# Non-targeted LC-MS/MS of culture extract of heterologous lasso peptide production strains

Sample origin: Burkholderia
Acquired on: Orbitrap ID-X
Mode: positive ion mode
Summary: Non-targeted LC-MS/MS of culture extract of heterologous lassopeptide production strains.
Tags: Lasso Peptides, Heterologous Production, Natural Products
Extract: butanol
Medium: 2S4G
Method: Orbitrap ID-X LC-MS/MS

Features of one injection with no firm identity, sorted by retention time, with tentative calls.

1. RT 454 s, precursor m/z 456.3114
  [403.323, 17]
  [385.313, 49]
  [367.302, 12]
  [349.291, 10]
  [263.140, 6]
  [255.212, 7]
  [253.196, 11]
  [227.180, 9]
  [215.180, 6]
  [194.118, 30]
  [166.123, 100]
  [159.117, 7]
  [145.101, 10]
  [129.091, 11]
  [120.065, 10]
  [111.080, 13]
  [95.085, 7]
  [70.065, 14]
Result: Ion formula probably C28H42NO4+. Confidence 0.51.
Peaks: 70.065 = C4H8N+; 95.085 = C7H11+; 111.080 = C7H11O+; 120.065 = C4H10NO3+; 129.091 = C7H13O2+; 145.101 = C11H13+; 159.117 = C12H15+; 166.123 = C10H16NO+; 194.118 = C11H16NO2+; 215.180 = C16H23+; 227.180 = C17H23+; 253.196 = C19H25+

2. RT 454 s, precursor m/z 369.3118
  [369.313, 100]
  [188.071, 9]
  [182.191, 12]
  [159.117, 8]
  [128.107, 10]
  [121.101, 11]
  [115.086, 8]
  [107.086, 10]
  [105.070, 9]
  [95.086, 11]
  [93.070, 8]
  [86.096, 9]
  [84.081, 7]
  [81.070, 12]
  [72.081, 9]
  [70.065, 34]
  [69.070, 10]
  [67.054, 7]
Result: Tentatively the lipid FA 18:2 amide of alanine (C21H37NO3, [M+NH4]+). Confidence 0.65.
Peaks: 67.054 = C5H7+; 69.070 = C5H9+; 70.065 = C4H8N+; 72.081 = C4H10N+; 81.070 = C6H9+; 84.081 = C5H10N+; 86.096 = C5H12N+; 93.070 = C7H9+; 95.086 = C7H11+; 105.070 = C8H9+; 107.086 = C8H11+; 115.086 = C5H11N2O+; 121.101 = C9H13+; 128.107 = C7H14NO+; 159.117 = C12H15+; 182.191 = C12H24N+; 369.313 = C21H41N2O3+ precursor

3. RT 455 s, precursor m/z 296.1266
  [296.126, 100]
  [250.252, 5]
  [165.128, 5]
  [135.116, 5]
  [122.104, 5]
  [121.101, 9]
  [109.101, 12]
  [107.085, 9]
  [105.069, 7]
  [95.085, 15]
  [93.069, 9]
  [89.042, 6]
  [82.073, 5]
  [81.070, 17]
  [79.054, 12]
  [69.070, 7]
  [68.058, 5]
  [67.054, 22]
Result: Likely formula C16H19NO3 ([M+Na]+, ion C16H19NNaO3+). Another ion of the same compound would help confirm this. Confidence 0.90.
Peaks: 67.054 = C5H7+; 69.070 = C5H9+; 79.054 = C6H7+; 81.070 = C6H9+; 93.069 = C7H9+; 95.085 = C7H11+; 105.069 = C8H9+; 107.085 = C8H11+; 109.101 = C8H13+; 121.101 = C9H13+; 135.116 = C10H15+; 165.128 = C11H17O+; 296.126 = C16H19NNaO3+ precursor

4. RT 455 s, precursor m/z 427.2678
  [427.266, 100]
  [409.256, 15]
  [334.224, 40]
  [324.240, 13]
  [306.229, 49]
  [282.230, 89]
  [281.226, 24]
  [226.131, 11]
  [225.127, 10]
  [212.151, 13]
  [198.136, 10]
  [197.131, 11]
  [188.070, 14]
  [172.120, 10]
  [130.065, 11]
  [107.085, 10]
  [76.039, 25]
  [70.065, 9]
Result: Mass differences fit H2O to 409.256. By mass alone: 130.065 C9H8N+, 107.085 C8H11+, 76.039 C2H6NO2+, 70.065 C4H8N+.

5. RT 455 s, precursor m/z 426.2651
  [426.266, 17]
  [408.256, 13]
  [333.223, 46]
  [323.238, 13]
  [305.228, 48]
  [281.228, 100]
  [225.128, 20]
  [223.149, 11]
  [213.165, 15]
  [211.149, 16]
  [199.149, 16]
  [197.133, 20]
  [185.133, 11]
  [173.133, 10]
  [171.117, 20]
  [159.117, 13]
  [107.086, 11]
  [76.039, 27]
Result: Ion formula probably C26H36NO4+. Confidence 0.63.
Peaks: 76.039 = C2H6NO2+; 107.086 = C8H11+; 159.117 = C12H15+; 171.117 = C13H15+; 173.133 = C13H17+; 185.133 = C14H17+; 197.133 = C15H17+; 199.149 = C15H19+; 211.149 = C16H19+; 213.165 = C16H21+; 223.149 = C17H19+; 225.128 = C16H17O+; 323.238 = C23H31O+; 333.223 = C24H29O+; 426.266 = C26H36NO4+ precursor

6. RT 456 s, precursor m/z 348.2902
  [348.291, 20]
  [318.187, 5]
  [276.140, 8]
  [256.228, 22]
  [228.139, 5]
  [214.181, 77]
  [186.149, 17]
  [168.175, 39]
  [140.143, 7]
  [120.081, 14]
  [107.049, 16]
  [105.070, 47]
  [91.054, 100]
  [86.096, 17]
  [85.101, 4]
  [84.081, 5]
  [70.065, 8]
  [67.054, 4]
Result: Likely formula C22H38NO2 ([M]+, ion C22H38NO2+). Confidence 0.76.
Peaks: 67.054 = C5H7+; 70.065 = C4H8N+; 84.081 = C5H10N+; 85.101 = C6H13+; 86.096 = C5H12N+; 91.054 = C7H7+; 105.070 = C8H9+; 107.049 = C7H7O+; 120.081 = C8H10N+; 140.143 = C9H18N+; 168.175 = C11H22N+; 186.149 = C10H20NO2+; 214.181 = C12H24NO2+; 256.228 = C15H30NO2+; 348.291 = C22H38NO2+ precursor

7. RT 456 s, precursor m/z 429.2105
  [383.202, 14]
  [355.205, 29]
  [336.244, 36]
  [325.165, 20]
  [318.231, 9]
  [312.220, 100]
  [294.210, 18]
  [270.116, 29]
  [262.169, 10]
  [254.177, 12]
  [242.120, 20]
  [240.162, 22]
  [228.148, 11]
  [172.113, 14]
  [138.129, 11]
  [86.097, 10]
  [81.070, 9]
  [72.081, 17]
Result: By mass alone: 86.097 C5H12N+, 81.070 C6H9+, 72.081 C4H10N+.

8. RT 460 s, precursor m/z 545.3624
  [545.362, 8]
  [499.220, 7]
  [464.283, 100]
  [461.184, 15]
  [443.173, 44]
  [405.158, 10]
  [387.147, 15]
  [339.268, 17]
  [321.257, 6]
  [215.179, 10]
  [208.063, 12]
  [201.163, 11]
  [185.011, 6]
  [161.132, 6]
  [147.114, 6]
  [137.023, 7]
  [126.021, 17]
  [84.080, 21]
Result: Likely formula C28H49NO6S ([M+NH4]+, ion C28H53N2O6S+). Confidence 0.86.
Peaks: 84.080 = C5H10N+; 126.021 = C2H8NO3S+; 137.023 = C7H5O3+; 147.114 = C6H15N2O2+; 161.132 = C12H17+; 201.163 = C15H21+; 208.063 = C7H14NO4S+; 215.179 = C16H23+; 321.257 = C16H37N2O2S+; 464.283 = C26H42NO4S+; 545.362 = C28H53N2O6S+ precursor
Candidates for C28H49NO6S [M+NH4]+, with the chance of each: CCOC1CCC2(C)C(C1)CC(O)C1C2CCC2(C)C(C(C)CCC(=O)NCCS(=O)(=O)O)CCC12 13%; CCOC1CC2CC(O)CCC2(C)C2CCC3(C)C(C(C)CCC(=O)NCCS(=O)(=O)O)CCC3C12 11%; other 76%

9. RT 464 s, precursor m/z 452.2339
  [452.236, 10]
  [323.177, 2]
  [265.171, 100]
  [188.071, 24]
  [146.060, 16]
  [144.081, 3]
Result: Ranked ion formulas (unconfirmed): C29H30N3O2+ (96% of fragment height). Top candidate: [M+H]+ of C29H29N3O2. If C29H30N3O2+: main product ions: 265.171 C18H21N2+, 188.071 C11H10NO2+, 146.060 C9H8NO+.

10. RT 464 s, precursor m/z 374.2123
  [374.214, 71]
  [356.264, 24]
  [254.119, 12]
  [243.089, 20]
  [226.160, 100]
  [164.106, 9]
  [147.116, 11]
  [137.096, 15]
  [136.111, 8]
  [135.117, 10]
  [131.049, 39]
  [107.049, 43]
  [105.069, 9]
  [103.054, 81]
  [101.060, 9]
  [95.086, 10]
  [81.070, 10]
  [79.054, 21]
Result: Ranked ion formulas (unconfirmed): C25H28NO2+ (78% of fragment height). If C25H28NO2+: assigned ions: 226.160 C16H20N+, 164.106 C10H14NO+, 147.116 C11H15+, 137.096 C9H13O+, 136.111 C9H14N+, 135.117 C10H15+, 131.049 C9H7O+, 107.049 C7H7O+, 105.069 C8H9+, 103.054 C8H7+, 101.060 C5H9O2+, 95.086 C7H11+, 81.070 C6H9+, 79.054 C6H7+.

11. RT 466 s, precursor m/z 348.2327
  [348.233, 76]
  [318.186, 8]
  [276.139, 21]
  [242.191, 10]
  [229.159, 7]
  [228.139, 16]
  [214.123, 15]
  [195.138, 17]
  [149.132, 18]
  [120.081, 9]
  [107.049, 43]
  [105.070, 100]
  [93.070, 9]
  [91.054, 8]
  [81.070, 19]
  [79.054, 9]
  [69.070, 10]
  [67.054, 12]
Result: Likely formula C24H29NO ([M+H]+, ion C24H30NO+). Confidence 0.82.
Peaks: 67.054 = C5H7+; 69.070 = C5H9+; 79.054 = C6H7+; 81.070 = C6H9+; 91.054 = C7H7+; 93.070 = C7H9+; 105.070 = C8H9+; 107.049 = C7H7O+; 120.081 = C8H10N+; 149.132 = C11H17+; 214.123 = C14H16NO+; 228.139 = C15H18NO+; 229.159 = C16H21O+; 242.191 = C17H24N+; 276.139 = C19H18NO+; 318.186 = C22H24NO+; 348.233 = C24H30NO+ precursor

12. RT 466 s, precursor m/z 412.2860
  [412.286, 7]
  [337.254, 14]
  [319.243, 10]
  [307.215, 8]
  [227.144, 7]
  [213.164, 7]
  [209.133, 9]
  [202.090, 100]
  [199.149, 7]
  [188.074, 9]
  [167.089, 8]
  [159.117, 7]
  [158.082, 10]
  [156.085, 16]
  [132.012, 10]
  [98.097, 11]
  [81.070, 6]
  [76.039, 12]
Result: Ion formula C26H38NO3+; adduct and structure open. Another ion of the same compound would help confirm this. Much of the strong signal is not assigned to this ion.

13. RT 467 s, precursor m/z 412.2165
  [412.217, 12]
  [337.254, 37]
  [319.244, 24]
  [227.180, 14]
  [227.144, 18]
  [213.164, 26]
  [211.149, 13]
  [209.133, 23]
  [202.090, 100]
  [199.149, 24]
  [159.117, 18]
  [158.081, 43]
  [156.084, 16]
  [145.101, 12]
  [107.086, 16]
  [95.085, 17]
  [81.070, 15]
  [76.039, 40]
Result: By mass alone: 159.117 C12H15+, 158.081 C7H12NO3+, 145.101 C11H13+, 107.086 C8H11+, 95.085 C7H11+, 81.070 C6H9+, 76.039 C2H6NO2+. Ranked ion formulas (unconfirmed): C21H34NO5S+ (88% of fragment height).

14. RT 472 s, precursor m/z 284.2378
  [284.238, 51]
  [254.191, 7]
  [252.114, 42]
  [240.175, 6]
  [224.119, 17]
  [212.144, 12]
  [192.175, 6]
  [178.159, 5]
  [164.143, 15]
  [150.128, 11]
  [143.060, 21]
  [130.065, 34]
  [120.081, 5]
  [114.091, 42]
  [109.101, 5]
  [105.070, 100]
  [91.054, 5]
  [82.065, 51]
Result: By mass alone: 164.143 C11H18N+, 150.128 C10H16N+, 130.065 C9H8N+, 120.081 C8H10N+, 109.101 C8H13+, 105.070 C8H9+, 82.065 C5H8N+.

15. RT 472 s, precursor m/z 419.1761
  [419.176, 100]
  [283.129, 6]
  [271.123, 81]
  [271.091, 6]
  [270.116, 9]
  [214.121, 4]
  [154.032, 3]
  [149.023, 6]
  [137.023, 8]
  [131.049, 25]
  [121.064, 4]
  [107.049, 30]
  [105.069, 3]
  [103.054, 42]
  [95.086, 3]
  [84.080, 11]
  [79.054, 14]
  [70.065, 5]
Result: By mass alone: 103.054 C8H7+, 84.080 C5H10N+, 79.054 C6H7+, 70.065 C4H8N+.

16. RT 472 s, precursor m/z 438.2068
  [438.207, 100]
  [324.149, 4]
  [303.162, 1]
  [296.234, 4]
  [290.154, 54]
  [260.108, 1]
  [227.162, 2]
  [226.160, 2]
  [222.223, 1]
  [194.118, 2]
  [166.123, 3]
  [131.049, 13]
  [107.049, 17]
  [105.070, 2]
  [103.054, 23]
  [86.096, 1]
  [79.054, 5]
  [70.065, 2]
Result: By mass alone: 107.049 C7H7O+, 103.054 C8H7+, 79.054 C6H7+. Ranked ion formulas (unconfirmed): C21H32N3O5S+ (90% of fragment height).

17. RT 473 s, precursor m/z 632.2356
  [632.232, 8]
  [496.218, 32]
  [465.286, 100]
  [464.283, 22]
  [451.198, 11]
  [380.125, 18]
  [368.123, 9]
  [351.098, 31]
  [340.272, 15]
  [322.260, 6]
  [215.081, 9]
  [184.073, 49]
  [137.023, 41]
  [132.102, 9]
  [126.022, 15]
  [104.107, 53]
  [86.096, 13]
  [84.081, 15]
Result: By mass alone: 132.102 C6H14NO2+, 104.107 C5H14NO+, 86.096 C5H12N+, 84.081 C5H10N+.

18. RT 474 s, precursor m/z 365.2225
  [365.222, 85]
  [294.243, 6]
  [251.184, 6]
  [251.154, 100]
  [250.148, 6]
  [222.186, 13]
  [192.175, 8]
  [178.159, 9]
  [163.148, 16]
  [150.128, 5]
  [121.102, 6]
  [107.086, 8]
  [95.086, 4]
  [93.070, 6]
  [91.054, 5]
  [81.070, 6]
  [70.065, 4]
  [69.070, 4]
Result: Ion formula probably C23H29N2O2+. Confidence 0.61.
Peaks: 69.070 = C5H9+; 70.065 = C4H8N+; 81.070 = C6H9+; 91.054 = C7H7+; 93.070 = C7H9+; 95.086 = C7H11+; 107.086 = C8H11+; 121.102 = C9H13+; 150.128 = C10H16N+; 163.148 = C12H19+; 178.159 = C12H20N+; 192.175 = C13H22N+; 222.186 = C14H24NO+; 251.154 = C17H19N2+; 365.222 = C23H29N2O2+ precursor

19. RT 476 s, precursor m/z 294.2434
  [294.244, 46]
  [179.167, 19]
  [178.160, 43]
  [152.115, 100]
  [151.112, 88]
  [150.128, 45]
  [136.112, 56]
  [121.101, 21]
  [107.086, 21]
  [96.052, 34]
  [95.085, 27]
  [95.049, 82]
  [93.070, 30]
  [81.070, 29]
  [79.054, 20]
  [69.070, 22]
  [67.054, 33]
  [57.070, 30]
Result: Ion formula C18H32NO2+; adduct and structure open. Confidence 1.00.
Peaks: 57.070 = C4H9+; 67.054 = C5H7+; 69.070 = C5H9+; 79.054 = C6H7+; 81.070 = C6H9+; 93.070 = C7H9+; 95.049 = C6H7O+; 95.085 = C7H11+; 107.086 = C8H11+; 121.101 = C9H13+; 136.112 = C9H14N+; 150.128 = C10H16N+; 151.112 = C10H15O+; 178.160 = C12H20N+; 294.244 = C18H32NO2+ precursor

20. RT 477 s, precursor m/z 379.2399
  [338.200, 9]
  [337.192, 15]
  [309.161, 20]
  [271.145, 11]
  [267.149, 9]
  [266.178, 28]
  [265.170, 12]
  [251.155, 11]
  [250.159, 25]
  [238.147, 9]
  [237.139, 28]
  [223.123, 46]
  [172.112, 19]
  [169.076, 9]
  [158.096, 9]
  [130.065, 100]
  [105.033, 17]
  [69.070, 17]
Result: Mass differences fit C3H6 to 337.192. By mass alone: 172.112 C12H14N+, 158.096 C11H12N+, 130.065 C9H8N+, 69.070 C5H9+. Ranked ion formulas (unconfirmed): C24H31N2O2+ (100% of fragment height).

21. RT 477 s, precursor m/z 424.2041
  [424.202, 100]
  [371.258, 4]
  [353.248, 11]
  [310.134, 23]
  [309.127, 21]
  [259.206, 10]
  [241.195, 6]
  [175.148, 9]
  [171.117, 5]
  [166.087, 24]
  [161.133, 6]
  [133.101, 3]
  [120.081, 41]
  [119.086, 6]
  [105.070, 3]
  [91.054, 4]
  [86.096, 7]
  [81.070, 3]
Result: By mass alone: 171.117 C13H15+, 161.133 C12H17+, 133.101 C10H13+, 120.081 C8H10N+, 119.086 C9H11+, 105.070 C8H9+, 91.054 C7H7+, 86.096 C5H12N+, 81.070 C6H9+. Ranked ion formulas (unconfirmed): C25H31NO3P+ (91% of fragment height).

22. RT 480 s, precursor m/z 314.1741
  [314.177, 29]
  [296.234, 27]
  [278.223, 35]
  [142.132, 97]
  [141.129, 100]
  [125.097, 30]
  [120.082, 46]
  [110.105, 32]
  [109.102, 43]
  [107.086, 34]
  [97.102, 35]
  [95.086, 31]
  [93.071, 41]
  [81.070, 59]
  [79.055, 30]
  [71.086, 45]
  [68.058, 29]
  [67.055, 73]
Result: By mass alone: 97.102 C7H13+, 95.086 C7H11+, 93.071 C7H9+, 81.070 C6H9+, 79.055 C6H7+, 71.086 C5H11+, 67.055 C5H7+.

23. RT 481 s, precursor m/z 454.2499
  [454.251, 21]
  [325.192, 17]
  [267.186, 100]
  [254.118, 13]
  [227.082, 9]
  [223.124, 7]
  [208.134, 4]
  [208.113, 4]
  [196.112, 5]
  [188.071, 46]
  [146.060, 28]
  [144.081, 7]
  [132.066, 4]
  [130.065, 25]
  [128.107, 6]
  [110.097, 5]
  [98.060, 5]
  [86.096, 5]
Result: Ranked ion formulas (unconfirmed): C29H32N3O2+ (97% of fragment height). Top candidate: [M+H]+ of C29H31N3O2. If C29H32N3O2+: main product ions: 325.192 C20H25N2O2+, 267.186 C18H23N2+, 254.118 C16H16NO2+, 227.082 C13H11N2O2+, 223.124 C15H15N2+, 208.134 C12H18NO2+, 196.112 C14H14N+, 188.071 C11H10NO2+, 146.060 C9H8NO+, 144.081 C10H10N+, 130.065 C9H8N+, 128.107 C7H14NO+, 110.097 C7H12N+, 98.060 C5H8NO+, 86.096 C5H12N+.

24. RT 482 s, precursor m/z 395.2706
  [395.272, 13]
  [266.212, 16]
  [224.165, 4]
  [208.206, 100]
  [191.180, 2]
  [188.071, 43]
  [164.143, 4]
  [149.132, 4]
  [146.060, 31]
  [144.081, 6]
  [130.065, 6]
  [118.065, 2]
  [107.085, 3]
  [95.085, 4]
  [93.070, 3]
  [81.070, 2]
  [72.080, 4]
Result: Ranked ion formulas (unconfirmed): C25H35N2O2+ (100% of fragment height). Top candidate: [M+H]+ of C25H34N2O2. If C25H35N2O2+: assigned ions: 266.212 C16H28NO2+, 224.165 C13H22NO2+, 208.206 C14H26N+, 188.071 C11H10NO2+, 146.060 C9H8NO+, 144.081 C10H10N+, 130.065 C9H8N+.

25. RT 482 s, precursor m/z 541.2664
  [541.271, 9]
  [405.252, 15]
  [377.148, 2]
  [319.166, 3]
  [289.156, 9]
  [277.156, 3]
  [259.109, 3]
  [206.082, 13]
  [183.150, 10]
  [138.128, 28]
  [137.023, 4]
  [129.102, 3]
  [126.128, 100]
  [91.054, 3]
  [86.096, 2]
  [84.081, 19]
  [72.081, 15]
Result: By mass alone: 138.128 C9H16N+, 126.128 C8H16N+, 84.081 C5H10N+, 72.081 C4H10N+.
